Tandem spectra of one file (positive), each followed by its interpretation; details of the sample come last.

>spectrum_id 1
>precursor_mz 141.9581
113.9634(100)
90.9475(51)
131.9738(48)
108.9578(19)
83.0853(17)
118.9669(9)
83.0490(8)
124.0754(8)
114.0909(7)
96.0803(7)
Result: Likely iron adduct ion: FeC3H4NO2+. RT 251 s.

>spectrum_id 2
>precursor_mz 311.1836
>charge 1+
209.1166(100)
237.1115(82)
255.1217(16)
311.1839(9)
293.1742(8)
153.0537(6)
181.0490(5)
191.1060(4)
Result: Ion C17H27O5+, likely [M+H]+ of C17H26O5; structure open. RT 252 s.
Assigned peaks: m/z 153.0537 C8H9O3+; m/z 181.0490 C9H9O4+; m/z 191.1060 C12H15O2+; m/z 209.1166 C12H17O3+; m/z 237.1115 C13H17O4+ (loss of C4H10O); m/z 255.1217 C13H19O5+ (loss of C4H8); m/z 293.1742 C17H25O4+ (loss of H2O); m/z 311.1839 precursor

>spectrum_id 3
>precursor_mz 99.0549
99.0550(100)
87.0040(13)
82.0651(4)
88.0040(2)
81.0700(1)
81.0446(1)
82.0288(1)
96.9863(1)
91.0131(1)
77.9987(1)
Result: Ion C4H7N2O+, likely [M+H]+ of C4H6N2O; structure open. RT 253 s.

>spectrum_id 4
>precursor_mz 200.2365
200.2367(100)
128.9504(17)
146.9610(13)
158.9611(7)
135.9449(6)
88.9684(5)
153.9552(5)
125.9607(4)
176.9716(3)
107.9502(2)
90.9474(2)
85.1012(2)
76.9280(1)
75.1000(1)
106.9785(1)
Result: Tentative composition C13H30N+. The call may need more than this one scan. RT 254 s.

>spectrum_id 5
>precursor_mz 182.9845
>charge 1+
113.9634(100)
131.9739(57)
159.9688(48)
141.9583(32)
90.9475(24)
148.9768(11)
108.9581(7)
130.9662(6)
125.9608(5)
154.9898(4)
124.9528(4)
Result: Likely iron adduct ion: FeC5H7N2O2+. RT 261 s.

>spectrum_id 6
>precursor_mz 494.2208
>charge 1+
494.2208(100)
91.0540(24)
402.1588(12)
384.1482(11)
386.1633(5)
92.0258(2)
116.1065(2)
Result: Small ions: 116.1065 C6H14NO+, 91.0540 C7H7+. Often a marker: 91.0540 (benzyl or tropylium); isomers are possible. Candidate ion formulas, none certain: C34H28N3O+ 0.13. RT 264 s.

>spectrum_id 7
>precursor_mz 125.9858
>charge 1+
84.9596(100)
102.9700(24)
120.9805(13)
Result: Likely calcium adduct ion: CaC3H4NO2+. RT 267 s.

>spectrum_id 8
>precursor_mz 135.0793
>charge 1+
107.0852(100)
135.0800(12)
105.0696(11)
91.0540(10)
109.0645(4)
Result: Ion C9H11O+, likely [M+H]+ of C9H10O; structure open. Likely class: Benzene and substituted derivatives. RT 268 s.
Assigned peaks: m/z 91.0540 C7H7+ (loss of C2H4O); m/z 105.0696 C8H9+ (loss of CH2O); m/z 107.0852 C8H11+ (loss of CO); m/z 109.0645 C7H9O+ (loss of C2H2); m/z 135.0800 precursor
Chance of each structure for C9H10O [M+H]+: 3,4-Dimethylbenzaldehyde, Cc1ccc(C=O)cc1C, p=0.15; 2,4-Dimethylbenzaldehyde, Cc1ccc(C=O)c(C)c1, p=0.07; 3,5-Dimethylbenzaldehyde, Cc1cc(C)cc(C=O)c1, p=0.04; other, p=0.74

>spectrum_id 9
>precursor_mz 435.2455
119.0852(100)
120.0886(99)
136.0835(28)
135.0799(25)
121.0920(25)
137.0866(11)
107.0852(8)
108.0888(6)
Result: Small ions: 135.0799 C9H11O+, 119.0852 C9H11+, 107.0852 C8H11+. RT 270 s.

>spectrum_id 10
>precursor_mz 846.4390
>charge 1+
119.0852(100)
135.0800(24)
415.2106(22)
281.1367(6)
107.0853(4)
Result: [2M+NH4]+ of C24H30O6; a weak lead is Dimethyldibenzylidene sorbitol, Cc1ccc(C2OC3COC(c4ccc(C)c(C)c4)OC3C(C(O)CO)O2)cc1C or something close to it. This ion alone may not settle the call. RT 270 s.
Assigned peaks: m/z 107.0853 C8H11+; m/z 119.0852 C9H11+; m/z 135.0800 C9H11O+; m/z 281.1367 C15H21O5+; m/z 415.2106 C24H31O6+

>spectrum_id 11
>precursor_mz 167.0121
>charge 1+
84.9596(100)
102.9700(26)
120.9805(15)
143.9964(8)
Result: Likely inorganic or metal-containing ion. RT 270 s.

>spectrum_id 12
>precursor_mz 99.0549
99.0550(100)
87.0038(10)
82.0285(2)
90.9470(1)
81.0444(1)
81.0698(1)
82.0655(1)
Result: Tentative composition C4H7N2O+. RT 274 s.

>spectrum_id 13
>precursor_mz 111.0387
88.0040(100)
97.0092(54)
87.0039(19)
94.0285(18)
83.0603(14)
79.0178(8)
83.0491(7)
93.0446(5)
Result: No confident match or formula. RT 278 s.

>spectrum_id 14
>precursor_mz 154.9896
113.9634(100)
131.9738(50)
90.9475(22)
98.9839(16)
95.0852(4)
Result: Likely inorganic or metal-containing ion. RT 279 s.

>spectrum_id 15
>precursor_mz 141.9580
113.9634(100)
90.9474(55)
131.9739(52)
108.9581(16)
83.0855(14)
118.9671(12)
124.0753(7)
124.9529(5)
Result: Likely inorganic or metal-containing ion. RT 282 s.

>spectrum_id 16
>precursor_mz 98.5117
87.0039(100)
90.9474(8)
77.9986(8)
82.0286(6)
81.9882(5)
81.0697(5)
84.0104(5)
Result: Not annotated. RT 290 s.

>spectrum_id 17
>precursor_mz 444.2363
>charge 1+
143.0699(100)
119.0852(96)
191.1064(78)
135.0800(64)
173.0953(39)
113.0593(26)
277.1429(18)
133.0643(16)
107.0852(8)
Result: Tentatively C=C(C)C(=O)OCC(O)COc1ccc(C(C)(C)c2ccc(OCC3CO3)cc2)cc1 (C25H30O6, [M+NH4]+). Likely class: Benzene and substituted derivatives. RT 292 s.
Assigned peaks: m/z 107.0852 C8H11+; m/z 113.0593 C6H9O2+; m/z 119.0852 C9H11+; m/z 133.0643 C9H9O+; m/z 135.0800 C9H11O+; m/z 143.0699 C7H11O3+; m/z 173.0953 C12H13O+; m/z 191.1064 C12H15O2+; m/z 277.1429 C16H21O4+
Chance of each structure for C25H30O6 [M+NH4]+: C=C(C)C(=O)OCC(O)COc1ccc(C(C)(C)c2ccc(OCC3CO3)cc2)cc1, p=0.69; other, p=0.31

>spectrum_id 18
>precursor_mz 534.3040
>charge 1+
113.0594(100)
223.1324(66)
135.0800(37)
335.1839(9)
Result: Ion C29H44NO8+, likely [M+NH4]+ of C29H40O8; structure open. Likely class: Benzene and substituted derivatives. RT 293 s.
Assigned peaks: m/z 113.0594 C6H9O2+; m/z 135.0800 C9H11O+; m/z 223.1324 C13H19O3+; m/z 335.1839 C19H27O5+
Chance of each structure for C29H40O8 [M+NH4]+: C=C(C)C(=O)OCCOCCOCCOc1ccc(C(C)(C)c2ccc(OCCOCCO)cc2)cc1 (in silico), p=0.15; other, p=0.85

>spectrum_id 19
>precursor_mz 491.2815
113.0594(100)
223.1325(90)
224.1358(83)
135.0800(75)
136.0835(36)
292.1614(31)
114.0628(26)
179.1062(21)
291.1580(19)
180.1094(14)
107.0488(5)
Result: Ion C27H40NO7+, likely [M+NH4]+ of C27H36O7; structure open. Likely class: Benzene and substituted derivatives. What was isolated is the M+1 isotope of that ion. RT 295 s.

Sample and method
Sample origin: Homo sapiens
Mass spectrometer: Q Exactive
Extract: methanol-water (1:1)
Method: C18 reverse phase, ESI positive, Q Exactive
Clinical group: no disease reported
Material: tooth powder
Project: phase2 1000 teeth
Tags: Teeth, Stains
Repository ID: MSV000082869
